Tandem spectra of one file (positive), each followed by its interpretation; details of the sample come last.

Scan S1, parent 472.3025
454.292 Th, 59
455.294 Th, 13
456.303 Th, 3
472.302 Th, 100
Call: Best ion formula, uncertain: C26H43NNaO5+. A better scan would help confirm this. (p = 0.72). tR 7.2 min. CE 15.
Assigned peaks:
  m/z 454.292 C26H41NNaO4+ (loss of H2O)
  m/z 472.302 precursor

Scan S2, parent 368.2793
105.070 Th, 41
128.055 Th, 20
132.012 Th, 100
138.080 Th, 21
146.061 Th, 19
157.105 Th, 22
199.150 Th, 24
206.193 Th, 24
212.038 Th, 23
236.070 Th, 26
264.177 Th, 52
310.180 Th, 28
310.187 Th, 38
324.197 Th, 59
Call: Best ion formula, uncertain: C21H38NO4+. A better scan would help confirm this. Much of the strong signal is not assigned to this ion. tR 7.4 min. CE 15.

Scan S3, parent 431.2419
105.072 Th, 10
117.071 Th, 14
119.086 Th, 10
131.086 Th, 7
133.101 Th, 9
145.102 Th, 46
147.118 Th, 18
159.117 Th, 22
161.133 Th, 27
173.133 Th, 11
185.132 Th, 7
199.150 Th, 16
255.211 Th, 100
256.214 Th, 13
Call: Likely Androsterone glucuronide, CC12CCC3C(CCC4CC(OC5OC(C(=O)O)C(O)C(O)C5O)CCC43C)C1CCC2=O or a close isomer (C25H38O8, [M+H-2H2O]+). Class: Steroids and steroid derivatives. (p = 0.81). tR 7.1 min. CE 15.
Assigned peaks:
  m/z 117.071 C9H9+
  m/z 119.086 C9H11+
  m/z 131.086 C10H11+
  m/z 133.101 C10H13+
  m/z 145.102 C11H13+
  m/z 147.118 C11H15+
  m/z 159.117 C12H15+
  m/z 161.133 C12H17+
  m/z 173.133 C13H17+
  m/z 185.132 C14H17+
  m/z 199.150 C15H19+
  m/z 255.211 C19H27+
Candidates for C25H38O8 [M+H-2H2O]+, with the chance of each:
  Androsterone glucuronide, CC12CCC3C(CCC4CC(OC5OC(C(=O)O)C(O)C(O)C5O)CCC43C)C1CCC2=O, p=0.81
  5alpha-dihydrotestosterone 17-O-(beta-glucuronate), CC12CCC(=O)CC1CCC1C2CCC2(C)C(OC3OC(C(=O)O)C(O)C(O)C3O)CCC12, p=0.06
  not listed, p=0.13

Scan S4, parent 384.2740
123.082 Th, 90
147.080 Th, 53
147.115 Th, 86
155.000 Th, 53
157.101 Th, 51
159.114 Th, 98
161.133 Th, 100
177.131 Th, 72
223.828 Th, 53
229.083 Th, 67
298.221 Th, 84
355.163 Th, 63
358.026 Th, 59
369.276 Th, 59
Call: Best ion formula, uncertain: C21H38NO5+. Much of the strong signal is not assigned to this ion. tR 7.3 min. CE 15.

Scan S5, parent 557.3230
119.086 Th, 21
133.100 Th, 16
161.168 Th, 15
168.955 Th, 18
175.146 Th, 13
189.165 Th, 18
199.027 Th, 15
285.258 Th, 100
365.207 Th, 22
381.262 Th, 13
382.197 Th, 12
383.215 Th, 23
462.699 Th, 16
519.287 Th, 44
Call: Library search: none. No formula scored well. Small ions: 119.086 C9H11+. tR 7.2 min. CE 15.

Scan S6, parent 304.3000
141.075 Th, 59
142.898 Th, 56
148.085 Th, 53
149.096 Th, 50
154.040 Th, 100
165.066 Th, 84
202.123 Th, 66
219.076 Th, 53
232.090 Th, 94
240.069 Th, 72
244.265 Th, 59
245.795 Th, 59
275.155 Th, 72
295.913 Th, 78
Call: Best ion formula, uncertain: C21H38N+. A better scan would help confirm this. Much of the strong signal is not assigned to this ion. tR 8.1 min. CE 15.

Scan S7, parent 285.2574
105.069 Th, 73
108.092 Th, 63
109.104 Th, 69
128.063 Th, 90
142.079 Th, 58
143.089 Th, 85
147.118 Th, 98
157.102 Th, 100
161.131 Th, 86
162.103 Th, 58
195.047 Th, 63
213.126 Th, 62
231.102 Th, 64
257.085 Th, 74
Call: Ion formula C21H33+; adduct and structure open. A better scan would help confirm this. Much of the strong signal is not assigned to this ion. tR 7.3 min. CE 15.

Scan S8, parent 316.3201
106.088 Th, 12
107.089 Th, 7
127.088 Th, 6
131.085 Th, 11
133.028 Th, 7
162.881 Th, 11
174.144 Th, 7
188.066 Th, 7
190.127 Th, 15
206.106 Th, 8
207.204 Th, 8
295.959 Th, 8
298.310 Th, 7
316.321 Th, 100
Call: Best ion formula, uncertain: C19H42NO2+. A better scan would help confirm this. tR 7.9 min. CE 15.

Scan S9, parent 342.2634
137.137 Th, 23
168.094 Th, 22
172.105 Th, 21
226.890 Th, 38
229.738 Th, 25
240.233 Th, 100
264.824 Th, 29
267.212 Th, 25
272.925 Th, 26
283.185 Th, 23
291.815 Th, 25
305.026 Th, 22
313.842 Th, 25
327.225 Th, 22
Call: Ion formula C19H36NO4+; adduct and structure open. A better scan would help confirm this. Much of the strong signal is not assigned to this ion. tR 7.4 min. CE 15.

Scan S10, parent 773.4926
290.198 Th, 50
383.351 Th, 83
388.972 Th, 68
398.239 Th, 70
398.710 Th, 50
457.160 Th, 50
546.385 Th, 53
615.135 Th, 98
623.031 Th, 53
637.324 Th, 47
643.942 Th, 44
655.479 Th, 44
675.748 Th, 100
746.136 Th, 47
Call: Ion formula C42H66N6NaO6+; adduct and structure open. This ion alone may not settle the call. Much of the strong signal is not assigned to this ion. tR 7.8 min. CE 15.

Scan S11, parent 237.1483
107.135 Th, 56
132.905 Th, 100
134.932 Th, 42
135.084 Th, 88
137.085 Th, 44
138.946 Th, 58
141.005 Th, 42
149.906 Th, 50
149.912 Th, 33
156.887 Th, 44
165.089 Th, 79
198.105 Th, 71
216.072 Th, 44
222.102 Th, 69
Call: Ion formula C14H21O3+; adduct and structure open. A better scan would help confirm this. Much of the strong signal is not assigned to this ion. tR 7.6 min. CE 15.

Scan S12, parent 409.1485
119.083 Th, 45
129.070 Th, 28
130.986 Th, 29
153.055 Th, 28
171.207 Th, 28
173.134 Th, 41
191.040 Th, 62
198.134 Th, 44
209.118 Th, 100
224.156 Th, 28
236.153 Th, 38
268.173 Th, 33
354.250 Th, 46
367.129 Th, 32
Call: Best ion formula, uncertain: C20H25O9+. This ion alone may not settle the call. Much of the strong signal is not assigned to this ion. tR 7.1 min. CE 15.

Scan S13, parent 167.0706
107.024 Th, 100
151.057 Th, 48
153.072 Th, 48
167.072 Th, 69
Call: Best ion formula, uncertain: C9H11O3+. A better scan would help confirm this. Much of the strong signal is not assigned to this ion. tR 8.1 min. CE 15.

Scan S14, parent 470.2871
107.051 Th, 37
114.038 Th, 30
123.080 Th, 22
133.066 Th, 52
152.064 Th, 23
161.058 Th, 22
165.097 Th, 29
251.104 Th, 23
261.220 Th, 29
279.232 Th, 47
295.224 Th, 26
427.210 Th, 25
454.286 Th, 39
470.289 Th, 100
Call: Ion C26H41NNaO5+, likely [M+Na]+ of C26H41NO5; structure open. A better scan would help confirm this. (p = 0.91). tR 7.4 min. CE 15.
Assigned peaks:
  m/z 123.080 C8H11O+
  m/z 133.066 C9H9O+
  m/z 161.058 C8H10NaO2+
  m/z 251.104 C15H16NaO2+
  m/z 295.224 C16H32NaO3+
  m/z 470.289 precursor
Candidates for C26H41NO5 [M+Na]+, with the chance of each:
  CC(CCC(=O)NCC(=O)O)C1CCC2C3CCC4CC(=O)CCC4(C)C3CC(O)C12C (in silico), p=0.12
  not listed, p=0.88

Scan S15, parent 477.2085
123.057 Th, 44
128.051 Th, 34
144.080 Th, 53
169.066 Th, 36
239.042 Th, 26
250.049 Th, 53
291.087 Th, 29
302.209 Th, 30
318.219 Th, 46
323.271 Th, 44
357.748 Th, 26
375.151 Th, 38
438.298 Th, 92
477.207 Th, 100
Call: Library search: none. No formula scored well. Small ions: 128.051 C9H6N+. tR 7.5 min. CE 15.

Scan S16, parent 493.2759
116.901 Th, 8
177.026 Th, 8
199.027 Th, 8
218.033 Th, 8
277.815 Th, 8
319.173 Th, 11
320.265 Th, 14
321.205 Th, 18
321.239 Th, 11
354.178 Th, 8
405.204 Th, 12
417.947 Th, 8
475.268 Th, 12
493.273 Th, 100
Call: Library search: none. Tentative formulas, best first: C22H41N2O10+ (score 0.20, explains 64%). Precursor loses H2O to 475.268. tR 7.7 min. CE 15.

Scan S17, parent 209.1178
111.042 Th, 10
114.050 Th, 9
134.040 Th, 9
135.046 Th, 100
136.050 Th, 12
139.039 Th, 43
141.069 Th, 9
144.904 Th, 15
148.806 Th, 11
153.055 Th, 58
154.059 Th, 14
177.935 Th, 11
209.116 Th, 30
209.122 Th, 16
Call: Best ion formula, uncertain: C12H17O3+. Much of the strong signal is not assigned to this ion. tR 7.7 min. CE 15.

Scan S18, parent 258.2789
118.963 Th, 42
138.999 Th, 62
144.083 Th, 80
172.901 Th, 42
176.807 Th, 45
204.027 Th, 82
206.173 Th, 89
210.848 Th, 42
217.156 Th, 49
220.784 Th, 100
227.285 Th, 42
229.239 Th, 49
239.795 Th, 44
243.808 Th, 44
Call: Best ion formula, uncertain: C16H36NO+. A better scan would help confirm this. Much of the strong signal is not assigned to this ion. tR 8.1 min. CE 15.

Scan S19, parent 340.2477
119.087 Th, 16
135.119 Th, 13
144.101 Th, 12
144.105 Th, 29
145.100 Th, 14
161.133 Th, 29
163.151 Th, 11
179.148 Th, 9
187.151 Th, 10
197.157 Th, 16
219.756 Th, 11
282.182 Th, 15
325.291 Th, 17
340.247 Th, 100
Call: Best ion formula, uncertain: C19H34NO4+. tR 7.1 min. CE 15.

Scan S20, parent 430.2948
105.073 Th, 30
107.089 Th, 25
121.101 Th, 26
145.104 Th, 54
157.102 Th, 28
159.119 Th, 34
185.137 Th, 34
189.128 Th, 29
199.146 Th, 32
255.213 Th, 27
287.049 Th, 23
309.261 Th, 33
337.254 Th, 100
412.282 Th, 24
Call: Best ion formula, uncertain: C26H40NO4+. Much of the strong signal is not assigned to this ion. tR 7.4 min. CE 15.

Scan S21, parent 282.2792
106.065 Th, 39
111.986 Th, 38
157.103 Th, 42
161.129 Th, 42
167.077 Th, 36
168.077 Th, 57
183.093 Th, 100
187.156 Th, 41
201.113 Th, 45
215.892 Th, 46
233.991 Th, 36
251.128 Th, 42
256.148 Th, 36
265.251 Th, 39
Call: Best ion formula, uncertain: C18H36NO+. Much of the strong signal is not assigned to this ion. tR 8.0 min. CE 15.

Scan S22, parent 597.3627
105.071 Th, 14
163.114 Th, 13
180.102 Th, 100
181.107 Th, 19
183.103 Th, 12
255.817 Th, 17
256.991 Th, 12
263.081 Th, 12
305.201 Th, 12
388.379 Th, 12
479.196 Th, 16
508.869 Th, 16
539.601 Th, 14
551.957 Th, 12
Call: Tentatively Stercobilinogen, CCC1C(=O)NC(Cc2[nH]c(Cc3[nH]c(CC4NC(=O)C(C)C4CC)c(C)c3CCC(=O)O)c(CCC(=O)O)c2C)C1C (C33H48N4O6, [M+H]+). Class: Tetrapyrroles and derivatives. A better scan would help confirm this. (p = 0.67). tR 7.5 min. CE 15.
Assigned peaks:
  m/z 105.071 C8H9+
  m/z 180.102 C10H14NO2+
  m/z 183.103 C10H15O3+
  m/z 263.081 C16H11N2O2+
  m/z 305.201 C21H25N2+
Candidates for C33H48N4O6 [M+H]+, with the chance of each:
  Stercobilinogen, CCC1C(=O)NC(Cc2[nH]c(Cc3[nH]c(CC4NC(=O)C(C)C4CC)c(C)c3CCC(=O)O)c(CCC(=O)O)c2C)C1C, p=0.67
  not listed, p=0.33

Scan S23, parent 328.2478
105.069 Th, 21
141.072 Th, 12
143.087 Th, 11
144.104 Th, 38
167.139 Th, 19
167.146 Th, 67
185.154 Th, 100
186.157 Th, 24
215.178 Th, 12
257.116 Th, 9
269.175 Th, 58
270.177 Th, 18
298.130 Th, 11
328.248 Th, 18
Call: Best ion formula, uncertain: C18H34NO4+. (p = 0.61). tR 7.2 min. CE 15.
Assigned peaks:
  m/z 105.069 C8H9+
  m/z 143.087 C11H11+
  m/z 185.154 C11H21O2+
  m/z 215.178 C16H23+
  m/z 269.175 C15H25O4+ (loss of C3H9N)
  m/z 328.248 precursor

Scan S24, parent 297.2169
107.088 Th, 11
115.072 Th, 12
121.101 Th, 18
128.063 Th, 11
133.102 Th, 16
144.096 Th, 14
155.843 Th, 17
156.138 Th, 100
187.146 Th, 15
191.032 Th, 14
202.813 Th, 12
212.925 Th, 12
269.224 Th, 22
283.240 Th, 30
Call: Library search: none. Tentative formulas, best first: C16H29N2O3+ (score 0.37, explains 42%). Precursor loses CO to 269.224. Small ions: 133.102 C10H13+. tR 7.8 min. CE 15.

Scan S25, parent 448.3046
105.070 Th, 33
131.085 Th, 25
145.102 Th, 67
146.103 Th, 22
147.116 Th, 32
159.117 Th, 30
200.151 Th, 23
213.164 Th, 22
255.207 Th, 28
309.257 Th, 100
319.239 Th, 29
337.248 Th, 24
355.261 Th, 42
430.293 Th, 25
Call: Ion C26H42NO5+, likely [M+H]+ of C26H41NO5; structure open. Class: Steroids and steroid derivatives. (p = 0.84). tR 7.3 min. CE 15.
Assigned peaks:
  m/z 105.070 C8H9+
  m/z 131.085 C10H11+
  m/z 145.102 C11H13+
  m/z 147.116 C11H15+
  m/z 159.117 C12H15+
  m/z 213.164 C16H21+
  m/z 309.257 C23H33+
  m/z 355.261 C24H35O2+ (loss of C2H7NO3)
  m/z 430.293 C26H40NO4+ (loss of H2O)
Candidates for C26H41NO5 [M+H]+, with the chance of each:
  CC(=CCC(=O)NCC(=O)O)C1CCC2C3C(O)CC4CC(O)CCC4(C)C3CCC12C (in silico), p=0.22
  not listed, p=0.78

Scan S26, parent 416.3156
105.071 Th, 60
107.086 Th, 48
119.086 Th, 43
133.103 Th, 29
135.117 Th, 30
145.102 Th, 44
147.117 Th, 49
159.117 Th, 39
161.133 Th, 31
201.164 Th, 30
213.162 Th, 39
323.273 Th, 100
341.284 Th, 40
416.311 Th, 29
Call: [M+H-H2O]+ of C26H43NO4; a weak lead is Glycolithocholic acid, CC(CCC(=O)NCC(=O)O)C1CCC2C3CCC4CC(O)CCC4(C)C3CCC12C or something close to it. Class: Steroids and steroid derivatives. (p = 0.68). tR 7.4 min. CE 15.
Assigned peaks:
  m/z 105.071 C8H9+
  m/z 107.086 C8H11+
  m/z 119.086 C9H11+
  m/z 133.103 C10H13+
  m/z 135.117 C10H15+
  m/z 145.102 C11H13+
  m/z 147.117 C11H15+
  m/z 159.117 C12H15+
  m/z 161.133 C12H17+
  m/z 201.164 C15H21+
  m/z 213.162 C16H21+
  m/z 323.273 C24H35+ (loss of C2H7NO3)
  m/z 341.284 C24H37O+ (loss of C2H5NO2)

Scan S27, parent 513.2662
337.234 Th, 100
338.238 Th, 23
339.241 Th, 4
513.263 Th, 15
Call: Ion C24H42NaO10+, likely [M+Na]+ of C24H42O10; structure open. Class: Fatty Acyls. (p = 0.79). tR 7.3 min. CE 15.
Assigned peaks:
  m/z 337.234 C18H34NaO4+
  m/z 513.263 precursor
Candidates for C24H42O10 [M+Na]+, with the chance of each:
  10-Hydroxy-octadec-12Z-enoate-9-glucuronide, CCCCCC=CCC(O)C(CCCCCCCC(=O)O)OC1OC(C(=O)O)C(O)C(O)C1O, p=0.09
  9-Hydroxy-10-O-glucuronoside-12Z-octadecenoate, CCCCCC=CCC(OC1OC(C(=O)O)C(O)C(O)C1O)C(O)CCCCCCCC(=O)O, p=0.07
  12-Hydroxy-13-O-glucuronoside-octadec-9Z-enoate, CCCCCC(O)C(CC=CCCCCCCCC(=O)O)OC1OC(C(=O)O)C(O)C(O)C1O, p=0.06
  12-O-Glucuronoside-13-hydroxyoctadec-9Z-enoate, CCCCCC(OC1OC(C(=O)O)C(O)C(O)C1O)C(O)CC=CCCCCCCCC(=O)O, p=0.06
  not listed, p=0.72

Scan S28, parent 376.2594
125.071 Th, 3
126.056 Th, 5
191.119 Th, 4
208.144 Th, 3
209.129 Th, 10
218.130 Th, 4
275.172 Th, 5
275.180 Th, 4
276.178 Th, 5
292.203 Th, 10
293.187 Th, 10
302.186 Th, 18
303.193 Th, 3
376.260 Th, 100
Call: Tentatively CC(C)(C)C(=O)Nc1cc(NC(=O)C(C)(C)C)cc(NC(=O)C(C)(C)C)c1 (C21H33N3O3, [M+H]+). Class: Benzene and substituted derivatives. (p = 0.69). tR 7.7 min. CE 15.
Assigned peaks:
  m/z 125.071 C6H9N2O+
  m/z 126.056 C6H8NO2+
  m/z 191.119 C11H15N2O+
  m/z 208.144 C11H18N3O+
  m/z 209.129 C11H17N2O2+
  m/z 218.130 C12H16N3O+
  m/z 292.203 C16H26N3O2+ (loss of C5H8O)
  m/z 293.187 C16H25N2O3+ (loss of C5H9N)
  m/z 302.186 C17H24N3O2+ (loss of C4H10O)
  m/z 303.193 C19H27O3+ (loss of C2H7N3)
  m/z 376.260 precursor
Candidates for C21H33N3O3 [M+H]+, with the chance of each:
  CC(C)(C)C(=O)Nc1cc(NC(=O)C(C)(C)C)cc(NC(=O)C(C)(C)C)c1, p=0.69
  not listed, p=0.31

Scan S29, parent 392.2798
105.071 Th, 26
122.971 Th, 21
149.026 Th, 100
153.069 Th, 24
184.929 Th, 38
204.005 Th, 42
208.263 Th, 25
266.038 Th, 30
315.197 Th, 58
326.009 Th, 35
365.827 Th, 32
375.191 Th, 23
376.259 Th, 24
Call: Best ion formula, uncertain: C23H38NO4+. A better scan would help confirm this. tR 7.8 min. CE 15.

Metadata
Acquired on: Waters SYNAPT G2-S
